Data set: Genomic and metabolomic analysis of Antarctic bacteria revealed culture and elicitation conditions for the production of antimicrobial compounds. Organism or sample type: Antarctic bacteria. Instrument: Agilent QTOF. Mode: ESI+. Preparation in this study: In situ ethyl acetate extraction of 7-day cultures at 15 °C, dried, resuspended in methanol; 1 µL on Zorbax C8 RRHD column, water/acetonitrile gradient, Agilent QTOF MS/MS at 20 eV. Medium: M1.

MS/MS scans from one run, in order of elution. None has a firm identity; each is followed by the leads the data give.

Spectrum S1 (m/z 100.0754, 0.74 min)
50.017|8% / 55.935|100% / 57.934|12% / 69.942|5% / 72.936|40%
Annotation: Composition C5H10NO+; not identified further. Much of the strong signal is not assigned to this ion.

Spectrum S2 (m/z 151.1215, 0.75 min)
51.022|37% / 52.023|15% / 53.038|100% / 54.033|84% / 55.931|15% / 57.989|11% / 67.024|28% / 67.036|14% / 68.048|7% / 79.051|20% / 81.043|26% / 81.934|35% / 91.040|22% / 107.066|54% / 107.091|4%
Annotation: Likely formula C9H14N2 ([M+H]+, ion C9H15N2+). This scan alone may not settle the call.
Candidates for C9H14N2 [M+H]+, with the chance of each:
- 0.06 4-methyl-2-prop-2-enyl-2,3-dihydropyridin-6-amine, C=CCC1CC(C)=CC(N)=N1
- 0.06 3-(3-aminocyclohexyl)prop-2-enenitrile, N#CC=CC1CCCC(N)C1
- 0.88 not listed
Peaks:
- m/z 51.022 C4H3+
- m/z 53.038 C4H5+ loss of C5H10N2
- m/z 54.033 C3H4N+ loss of C6H11N
- m/z 68.048 C4H6N+ loss of C5H9N
- m/z 81.043 C4H5N2+ loss of C5H10

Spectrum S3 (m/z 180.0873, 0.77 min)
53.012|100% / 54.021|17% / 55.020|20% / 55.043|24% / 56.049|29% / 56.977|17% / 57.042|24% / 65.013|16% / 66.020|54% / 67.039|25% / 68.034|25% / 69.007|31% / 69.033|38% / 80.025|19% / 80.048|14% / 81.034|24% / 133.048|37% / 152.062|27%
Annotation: Tentative composition C7H10N5O+.
Candidates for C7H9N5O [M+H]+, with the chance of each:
- 0.10 6-ethyl-5-methyl-1H-tetrazolo[1,5-a]pyrimidin-7-one, CCc1c(C)nc2nn[nH]n2c1=O
- 0.90 not listed
Peaks:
- m/z 53.012 C2HN2+
- m/z 56.049 C3H6N+
- m/z 65.013 C3HN2+
- m/z 69.007 C2HN2O+
- m/z 69.033 C4H5O+
- m/z 80.025 C3H2N3+
- m/z 80.048 C5H6N+

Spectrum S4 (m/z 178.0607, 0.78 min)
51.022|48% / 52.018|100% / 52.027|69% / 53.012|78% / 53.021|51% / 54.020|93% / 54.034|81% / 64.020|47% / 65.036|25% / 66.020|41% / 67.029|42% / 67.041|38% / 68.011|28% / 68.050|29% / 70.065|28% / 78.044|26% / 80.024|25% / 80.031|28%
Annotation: Tentative composition C8H8N3O2+.
Peaks:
- m/z 51.022 C4H3+
- m/z 52.018 C3H2N+
- m/z 53.012 C2HN2+
- m/z 54.034 C3H4N+
- m/z 67.029 C3H3N2+
- m/z 68.050 C4H6N+
- m/z 80.024 C3H2N3+ loss of C5H6O2

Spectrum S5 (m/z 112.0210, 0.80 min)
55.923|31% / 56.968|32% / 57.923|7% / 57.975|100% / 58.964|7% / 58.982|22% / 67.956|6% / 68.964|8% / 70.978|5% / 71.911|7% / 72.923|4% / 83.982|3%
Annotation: Likely inorganic or metal-containing ion. This scan alone may not settle the call.

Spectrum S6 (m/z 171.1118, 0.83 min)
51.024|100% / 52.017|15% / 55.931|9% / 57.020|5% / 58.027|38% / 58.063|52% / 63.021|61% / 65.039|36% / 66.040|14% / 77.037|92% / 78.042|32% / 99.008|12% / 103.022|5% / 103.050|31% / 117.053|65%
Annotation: Likely formula C8H14N2O2 ([M+H]+, ion C8H15N2O2+).
Peaks:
- m/z 51.024 C4H3+
- m/z 52.017 C3H2N+
- m/z 58.027 C2H4NO+
- m/z 58.063 C3H8N+
- m/z 63.021 C5H3+
- m/z 65.039 C5H5+
- m/z 77.037 C6H5+ loss of C2H10N2O2
- m/z 103.050 C3H7N2O2+ loss of C5H8

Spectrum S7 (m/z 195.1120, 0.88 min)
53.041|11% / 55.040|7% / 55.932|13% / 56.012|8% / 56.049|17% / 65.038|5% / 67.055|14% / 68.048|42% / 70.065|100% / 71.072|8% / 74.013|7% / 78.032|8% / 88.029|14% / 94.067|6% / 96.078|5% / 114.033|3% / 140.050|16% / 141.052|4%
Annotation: Likely formula C10H14N2O2 ([M+H]+, ion C10H15N2O2+).
Candidates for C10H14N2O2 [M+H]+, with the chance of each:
- 0.35 O=C1C2CCCN2C(=O)C2CCCN12
- 0.03 2,5-bis(dimethylamino)cyclohexa-2,5-diene-1,4-dione, CN(C)C1=CC(=O)C(N(C)C)=CC1=O
- 0.62 not listed
Peaks:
- m/z 56.012 C2H2NO+
- m/z 56.049 C3H6N+
- m/z 65.038 C5H5+
- m/z 67.055 C5H7+
- m/z 70.065 C4H8N+
- m/z 78.032 C5H4N+

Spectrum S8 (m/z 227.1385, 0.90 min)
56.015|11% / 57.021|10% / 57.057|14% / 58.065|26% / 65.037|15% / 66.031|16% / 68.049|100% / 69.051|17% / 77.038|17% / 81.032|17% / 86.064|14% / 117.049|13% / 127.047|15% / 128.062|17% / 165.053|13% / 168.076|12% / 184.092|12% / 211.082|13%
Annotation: Tentative composition C11H19N2O3+. Class: Carboxylic acids and derivatives.
Peaks:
- m/z 58.065 C3H8N+
- m/z 65.037 C5H5+
- m/z 68.049 C4H6N+
- m/z 77.038 C6H5+
- m/z 81.032 C5H5O+

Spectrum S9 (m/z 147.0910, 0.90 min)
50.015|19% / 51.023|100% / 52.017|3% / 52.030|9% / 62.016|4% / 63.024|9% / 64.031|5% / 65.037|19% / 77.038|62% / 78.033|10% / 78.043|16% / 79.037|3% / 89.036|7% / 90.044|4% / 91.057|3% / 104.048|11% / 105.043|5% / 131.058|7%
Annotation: Likely Dimethylbenzimidazole, Cc1cc2nc[nH]c2cc1C (C9H10N2, [M+H]+).
Candidates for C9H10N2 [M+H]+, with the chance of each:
- 0.72 Dimethylbenzimidazole, Cc1cc2nc[nH]c2cc1C
- 0.28 not listed
Peaks:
- m/z 51.023 C4H3+ loss of C5H8N2
- m/z 63.024 C5H3+ loss of C4H8N2
- m/z 65.037 C5H5+ loss of C4H6N2
- m/z 77.038 C6H5+ phenyl
- m/z 78.033 C5H4N+ loss of C4H7N
- m/z 104.048 C7H6N+ loss of C2H5N
- m/z 105.043 C6H5N2+ loss of C3H6

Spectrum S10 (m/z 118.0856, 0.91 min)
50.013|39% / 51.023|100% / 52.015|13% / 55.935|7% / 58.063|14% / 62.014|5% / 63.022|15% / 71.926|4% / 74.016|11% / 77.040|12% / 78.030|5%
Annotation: Composition C5H12NO2+; not identified further. Class: Carboxylic acids and derivatives. This scan alone may not settle the call.
Peaks:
- m/z 51.023 C4H3+ loss of CH9NO2
- m/z 58.063 C3H8N+ loss of C2H4O2

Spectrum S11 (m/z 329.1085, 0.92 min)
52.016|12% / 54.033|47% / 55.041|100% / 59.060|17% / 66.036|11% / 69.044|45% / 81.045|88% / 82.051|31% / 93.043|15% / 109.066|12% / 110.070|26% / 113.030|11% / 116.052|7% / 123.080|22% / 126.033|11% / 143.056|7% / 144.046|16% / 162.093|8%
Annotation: Low-mass fragments fit 109.066 C7H9O+, 81.045 C4H5N2+, 69.044 C3H5N2+, 59.060 C2H7N2+, 54.033 C3H4N+.

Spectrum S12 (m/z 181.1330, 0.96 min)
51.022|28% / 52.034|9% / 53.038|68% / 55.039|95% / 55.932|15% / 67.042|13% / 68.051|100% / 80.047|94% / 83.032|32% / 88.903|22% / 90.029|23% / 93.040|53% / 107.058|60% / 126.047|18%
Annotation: Composition C10H17N2O+; not identified further. Much of the strong signal is not assigned to this ion.

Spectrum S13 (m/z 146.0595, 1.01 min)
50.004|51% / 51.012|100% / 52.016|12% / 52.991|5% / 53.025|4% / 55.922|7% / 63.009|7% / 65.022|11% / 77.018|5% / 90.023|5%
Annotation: Tentative composition C9H8NO+.
Peaks:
- m/z 50.004 C3N+ loss of C6H8O

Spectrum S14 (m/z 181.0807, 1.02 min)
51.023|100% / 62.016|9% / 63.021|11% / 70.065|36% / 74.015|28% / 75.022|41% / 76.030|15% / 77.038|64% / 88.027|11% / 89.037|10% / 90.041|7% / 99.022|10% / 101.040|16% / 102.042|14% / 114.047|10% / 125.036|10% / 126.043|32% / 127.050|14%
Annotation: Losses from the precursor: 3 H2O to 127.050. Low-mass fragments fit 70.065 C4H8N+, 51.023 C4H3+.

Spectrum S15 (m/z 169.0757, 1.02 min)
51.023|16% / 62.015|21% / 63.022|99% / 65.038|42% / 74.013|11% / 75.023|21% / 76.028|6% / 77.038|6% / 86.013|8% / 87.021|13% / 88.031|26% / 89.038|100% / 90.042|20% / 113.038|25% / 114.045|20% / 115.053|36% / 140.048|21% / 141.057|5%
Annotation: [M+H]+ of C11H8N2; best candidate, uncertain: Norharman, c1ccc2c(c1)[nH]c1cnccc12.
Candidates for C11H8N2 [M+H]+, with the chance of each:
- 0.53 Norharman, c1ccc2c(c1)[nH]c1cnccc12
- 0.04 C1=Cc2c[nH]c3cccc(c23)C=N1
- 0.43 not listed
Peaks:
- m/z 51.023 C4H3+
- m/z 63.022 C5H3+
- m/z 65.038 C5H5+
- m/z 77.038 C6H5+ loss of C5H4N2
- m/z 89.038 C7H5+ loss of C4H4N2
- m/z 113.038 C9H5+ loss of C2H4N2
- m/z 115.053 C9H7+ loss of C2H2N2
- m/z 140.048 C10H6N+ loss of CH3N

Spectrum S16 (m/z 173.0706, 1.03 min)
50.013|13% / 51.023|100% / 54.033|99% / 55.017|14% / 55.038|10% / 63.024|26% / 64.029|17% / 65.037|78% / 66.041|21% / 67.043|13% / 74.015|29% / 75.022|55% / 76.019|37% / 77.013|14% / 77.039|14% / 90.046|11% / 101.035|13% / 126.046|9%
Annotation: Likely formula C10H8N2O ([M+H]+, ion C10H9N2O+).
Peaks:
- m/z 51.023 C4H3+
- m/z 54.033 C3H4N+
- m/z 55.017 C3H3O+
- m/z 63.024 C5H3+
- m/z 65.037 C5H5+
- m/z 77.013 C4HN2+ loss of C6H8O
- m/z 77.039 C6H5+ loss of C4H4N2O

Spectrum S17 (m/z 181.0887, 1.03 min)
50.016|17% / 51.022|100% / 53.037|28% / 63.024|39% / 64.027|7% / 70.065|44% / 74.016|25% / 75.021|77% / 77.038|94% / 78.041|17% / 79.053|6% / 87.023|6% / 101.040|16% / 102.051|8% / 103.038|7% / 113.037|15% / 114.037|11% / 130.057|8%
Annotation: No annotation.

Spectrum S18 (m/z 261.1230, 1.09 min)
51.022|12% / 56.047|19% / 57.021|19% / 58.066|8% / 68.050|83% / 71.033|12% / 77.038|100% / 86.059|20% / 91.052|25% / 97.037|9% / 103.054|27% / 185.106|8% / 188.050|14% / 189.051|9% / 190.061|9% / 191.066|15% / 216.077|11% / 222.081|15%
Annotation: Likely formula C14H16N2O3 ([M+H]+, ion C14H17N2O3+).
Peaks:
- m/z 51.022 C4H3+
- m/z 58.066 C3H8N+
- m/z 68.050 C4H6N+
- m/z 77.038 C6H5+
- m/z 86.059 C4H8NO+
- m/z 103.054 C8H7+
- m/z 185.106 C12H13N2+ loss of C2H4O3

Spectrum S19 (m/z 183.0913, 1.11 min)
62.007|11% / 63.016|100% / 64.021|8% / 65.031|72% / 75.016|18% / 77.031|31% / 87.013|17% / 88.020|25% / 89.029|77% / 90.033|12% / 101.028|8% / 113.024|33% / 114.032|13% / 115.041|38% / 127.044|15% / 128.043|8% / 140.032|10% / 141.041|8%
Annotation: Tentative composition C12H11N2+. This scan alone may not settle the call. Much of the strong signal is not assigned to this ion.

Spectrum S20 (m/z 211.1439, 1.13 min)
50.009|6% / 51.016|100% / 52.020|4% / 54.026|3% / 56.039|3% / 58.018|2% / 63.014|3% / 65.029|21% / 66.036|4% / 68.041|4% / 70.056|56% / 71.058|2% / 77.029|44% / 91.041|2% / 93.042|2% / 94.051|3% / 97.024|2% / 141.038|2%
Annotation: Tentative composition C11H19N2O2+. This scan alone may not settle the call. Much of the strong signal is not assigned to this ion.

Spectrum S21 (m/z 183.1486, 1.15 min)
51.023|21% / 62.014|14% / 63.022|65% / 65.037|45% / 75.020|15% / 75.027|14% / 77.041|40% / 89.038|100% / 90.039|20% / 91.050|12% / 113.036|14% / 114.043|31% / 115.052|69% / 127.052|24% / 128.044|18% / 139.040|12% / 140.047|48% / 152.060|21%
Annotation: Tentative composition C10H19N2O+. This scan alone may not settle the call. Much of the strong signal is not assigned to this ion.

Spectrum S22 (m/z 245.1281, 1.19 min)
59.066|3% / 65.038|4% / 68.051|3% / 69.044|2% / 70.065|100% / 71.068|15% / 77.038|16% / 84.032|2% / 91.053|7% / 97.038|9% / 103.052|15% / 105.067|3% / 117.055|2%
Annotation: [M+H]+ of C14H16N2O2; a weak lead is cyclo(L-Phe-D-Pro), O=C1NC(Cc2ccccc2)C(=O)N2CCCC12 or something close to it.
Candidates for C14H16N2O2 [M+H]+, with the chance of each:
- 0.69 cyclo(L-Phe-D-Pro), O=C1NC(Cc2ccccc2)C(=O)N2CCCC12
- 0.31 not listed
Peaks:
- m/z 70.065 C4H8N+
- m/z 77.038 C6H5+
- m/z 91.053 C7H7+
- m/z 97.038 C4H5N2O+

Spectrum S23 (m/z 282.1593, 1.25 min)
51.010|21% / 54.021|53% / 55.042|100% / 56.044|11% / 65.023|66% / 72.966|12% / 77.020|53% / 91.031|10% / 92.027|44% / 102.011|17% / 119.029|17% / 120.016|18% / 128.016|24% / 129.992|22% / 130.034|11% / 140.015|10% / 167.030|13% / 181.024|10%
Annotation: Composition C17H20N3O+; not identified further. This scan alone may not settle the call. Much of the strong signal is not assigned to this ion.

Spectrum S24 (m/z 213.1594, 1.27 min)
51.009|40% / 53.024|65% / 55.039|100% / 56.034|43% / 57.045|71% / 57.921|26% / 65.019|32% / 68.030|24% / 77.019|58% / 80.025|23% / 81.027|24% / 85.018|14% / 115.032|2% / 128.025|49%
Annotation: Tentative composition C11H21N2O2+. This scan alone may not settle the call. Much of the strong signal is not assigned to this ion.

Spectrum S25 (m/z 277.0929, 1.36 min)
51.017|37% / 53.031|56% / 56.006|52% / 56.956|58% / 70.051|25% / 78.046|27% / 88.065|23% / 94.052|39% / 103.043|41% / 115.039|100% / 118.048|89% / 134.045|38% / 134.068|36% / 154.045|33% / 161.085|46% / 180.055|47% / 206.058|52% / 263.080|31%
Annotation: Losses from the precursor: C6H10O5 to 115.039. Low-mass fragments fit 118.048 C4H8NO3+.
